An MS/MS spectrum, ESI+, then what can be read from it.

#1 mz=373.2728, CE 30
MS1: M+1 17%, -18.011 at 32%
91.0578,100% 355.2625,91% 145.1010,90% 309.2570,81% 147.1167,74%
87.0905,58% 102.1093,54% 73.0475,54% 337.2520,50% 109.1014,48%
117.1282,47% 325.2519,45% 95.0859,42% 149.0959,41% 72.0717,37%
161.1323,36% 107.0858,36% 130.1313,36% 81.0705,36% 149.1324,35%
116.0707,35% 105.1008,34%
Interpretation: Ion formula probably C24H37O3+. Eluted at 122 s.
Peak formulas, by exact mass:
- 355.2625 C24H35O2+ (H2O lost)
- 337.2520 C24H33O+ (2 H2O lost)
- 325.2519 C23H33O+ (CH4O2 lost)
- 309.2570 C23H33+ (CH2O2 + H2O lost)
- 161.1323 C12H17+
- 149.1324 C11H17+
- 149.0959 C10H13O+
- 147.1167 C11H15+
- 145.1010 C11H13+
- 117.1282 C7H17O+
- 109.1014 C8H13+
- 107.0858 C8H11+
- 95.0859 C7H11+
- 81.0705 C6H9+

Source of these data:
Organism: Mus musculus gut microbiota
Acquired on: Thermo Q Exactive Orbitrap
Sample metadata: dose: 4 g/L; material: culture medium of fecal microbiota; treatment: 13C-cellulose; method: HILIC positive mode; time: 24 h; matrix: Media
Title: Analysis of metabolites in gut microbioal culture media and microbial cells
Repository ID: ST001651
